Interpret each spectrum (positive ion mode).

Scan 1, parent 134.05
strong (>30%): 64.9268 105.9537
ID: Reads as inorganic or metal-containing ion. A better scan would help confirm this. Estimated probability 0.78. It comes off at 15.9 min.

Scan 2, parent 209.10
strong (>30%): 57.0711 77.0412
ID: Reads as inorganic or metal-containing ion. A better scan would help confirm this. Estimated probability 0.78. It comes off at 16.0 min.

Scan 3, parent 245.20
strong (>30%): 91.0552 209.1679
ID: Reads as inorganic or metal-containing ion. A better scan would help confirm this. Estimated probability 0.78. It comes off at 16.0 min.

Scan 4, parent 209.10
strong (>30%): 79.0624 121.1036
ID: Reads as inorganic or metal-containing ion. A better scan would help confirm this. Estimated probability 0.78. It comes off at 16.0 min.

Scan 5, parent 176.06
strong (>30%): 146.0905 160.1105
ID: Reads as inorganic or metal-containing ion. A better scan would help confirm this. Estimated probability 0.78. It comes off at 16.0 min.

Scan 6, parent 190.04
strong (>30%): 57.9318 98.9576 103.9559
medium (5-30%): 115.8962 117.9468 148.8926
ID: Reads as inorganic or metal-containing ion. A better scan would help confirm this. Estimated probability 0.78. It comes off at 16.1 min.

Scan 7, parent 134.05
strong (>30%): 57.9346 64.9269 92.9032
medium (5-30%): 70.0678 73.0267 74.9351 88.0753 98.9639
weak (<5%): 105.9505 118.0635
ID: Reads as inorganic or metal-containing ion. Estimated probability 0.80. It comes off at 16.1 min.

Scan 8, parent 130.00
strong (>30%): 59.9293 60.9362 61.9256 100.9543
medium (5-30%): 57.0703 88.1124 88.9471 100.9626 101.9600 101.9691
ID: Reads as inorganic or metal-containing ion. Estimated probability 0.80. It comes off at 16.1 min.

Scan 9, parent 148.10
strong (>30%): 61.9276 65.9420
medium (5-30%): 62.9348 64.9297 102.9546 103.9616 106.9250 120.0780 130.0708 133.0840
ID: Reads as inorganic or metal-containing ion. A better scan would help confirm this. Estimated probability 0.78. It comes off at 16.2 min.

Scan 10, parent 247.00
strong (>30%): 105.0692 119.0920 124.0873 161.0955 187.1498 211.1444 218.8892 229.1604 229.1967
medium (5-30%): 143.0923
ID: Reads as inorganic or metal-containing ion. A better scan would help confirm this. Estimated probability 0.78. It comes off at 16.2 min.

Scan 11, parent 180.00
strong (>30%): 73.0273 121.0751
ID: Reads as inorganic or metal-containing ion. A better scan would help confirm this. Estimated probability 0.78. It comes off at 16.3 min.

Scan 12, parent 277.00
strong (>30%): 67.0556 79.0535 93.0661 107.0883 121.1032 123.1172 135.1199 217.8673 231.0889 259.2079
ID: Reads as inorganic or metal-containing ion. A better scan would help confirm this. Estimated probability 0.78. It comes off at 16.5 min.

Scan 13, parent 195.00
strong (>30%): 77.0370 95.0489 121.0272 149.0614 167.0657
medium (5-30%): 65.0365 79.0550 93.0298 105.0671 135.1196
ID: Formula: undetermined. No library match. It comes off at 16.5 min.

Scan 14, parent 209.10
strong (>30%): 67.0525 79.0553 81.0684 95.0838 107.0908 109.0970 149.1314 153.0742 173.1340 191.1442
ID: Reads as inorganic or metal-containing ion. A better scan would help confirm this. Estimated probability 0.78. It comes off at 16.5 min.

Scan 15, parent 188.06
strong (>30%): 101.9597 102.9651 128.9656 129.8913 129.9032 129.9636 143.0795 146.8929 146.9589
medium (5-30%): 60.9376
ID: Reads as inorganic or metal-containing ion. Estimated probability 0.80. It comes off at 16.5 min.

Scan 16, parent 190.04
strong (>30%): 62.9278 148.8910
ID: Reads as inorganic or metal-containing ion. A better scan would help confirm this. Estimated probability 0.78. It comes off at 16.5 min.

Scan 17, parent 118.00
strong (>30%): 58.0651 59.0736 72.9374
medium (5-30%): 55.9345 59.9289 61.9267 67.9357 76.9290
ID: Reads as inorganic or metal-containing ion. A better scan would help confirm this. Estimated probability 0.78. It comes off at 16.6 min.

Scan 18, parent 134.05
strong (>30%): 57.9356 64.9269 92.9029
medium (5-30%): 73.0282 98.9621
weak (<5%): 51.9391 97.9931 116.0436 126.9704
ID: Reads as inorganic or metal-containing ion. Estimated probability 0.80. It comes off at 16.6 min.

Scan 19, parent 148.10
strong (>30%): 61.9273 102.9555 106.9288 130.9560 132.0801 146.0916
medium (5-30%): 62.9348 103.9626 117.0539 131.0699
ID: Reads as inorganic or metal-containing ion. A better scan would help confirm this. Estimated probability 0.78. It comes off at 16.6 min.

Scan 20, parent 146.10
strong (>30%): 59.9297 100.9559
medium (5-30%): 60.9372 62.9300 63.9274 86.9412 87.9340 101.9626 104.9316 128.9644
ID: Reads as inorganic or metal-containing ion. Estimated probability 0.80. It comes off at 16.6 min.

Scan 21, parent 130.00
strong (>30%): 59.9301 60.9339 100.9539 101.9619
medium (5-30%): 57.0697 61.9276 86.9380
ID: Reads as inorganic or metal-containing ion. Estimated probability 0.80. It comes off at 16.7 min.

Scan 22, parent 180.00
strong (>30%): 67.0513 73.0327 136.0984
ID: Reads as inorganic or metal-containing ion. A better scan would help confirm this. Estimated probability 0.78. It comes off at 16.7 min.

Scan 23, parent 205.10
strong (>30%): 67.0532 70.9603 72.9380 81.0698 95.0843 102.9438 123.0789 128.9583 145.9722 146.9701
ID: Formula: undetermined. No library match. It comes off at 16.7 min.

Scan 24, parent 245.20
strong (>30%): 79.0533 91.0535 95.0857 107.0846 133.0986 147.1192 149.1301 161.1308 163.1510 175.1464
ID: Reads as inorganic or metal-containing ion. A better scan would help confirm this. Estimated probability 0.78. It comes off at 16.7 min.

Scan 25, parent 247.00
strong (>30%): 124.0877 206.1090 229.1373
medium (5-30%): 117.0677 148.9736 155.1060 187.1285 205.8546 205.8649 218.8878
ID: Reads as inorganic or metal-containing ion. A better scan would help confirm this. Estimated probability 0.78. It comes off at 16.7 min.

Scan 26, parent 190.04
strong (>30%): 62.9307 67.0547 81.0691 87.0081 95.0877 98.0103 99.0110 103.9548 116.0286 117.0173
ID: Reads as inorganic or metal-containing ion. A better scan would help confirm this. Estimated probability 0.78. It comes off at 16.8 min.

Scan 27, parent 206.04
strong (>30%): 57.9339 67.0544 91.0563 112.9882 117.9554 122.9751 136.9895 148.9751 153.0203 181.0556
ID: Formula: undetermined. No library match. It comes off at 16.8 min.

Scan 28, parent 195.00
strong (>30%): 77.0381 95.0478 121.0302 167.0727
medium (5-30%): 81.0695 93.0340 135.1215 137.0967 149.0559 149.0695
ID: Formula: undetermined. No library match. It comes off at 16.9 min.

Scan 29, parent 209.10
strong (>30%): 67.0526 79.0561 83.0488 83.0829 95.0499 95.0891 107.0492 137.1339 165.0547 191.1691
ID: Reads as inorganic or metal-containing ion. A better scan would help confirm this. Estimated probability 0.78. It comes off at 16.9 min.

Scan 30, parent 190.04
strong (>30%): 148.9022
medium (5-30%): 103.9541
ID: Reads as inorganic or metal-containing ion. A better scan would help confirm this. Estimated probability 0.78. It comes off at 17.0 min.

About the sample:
Species: Mus musculus
Mass spectrometer: ABI Sciex 5600 TripleTOF
Treatment: PCB126
Genotype: wild type
Material: serum
Sample: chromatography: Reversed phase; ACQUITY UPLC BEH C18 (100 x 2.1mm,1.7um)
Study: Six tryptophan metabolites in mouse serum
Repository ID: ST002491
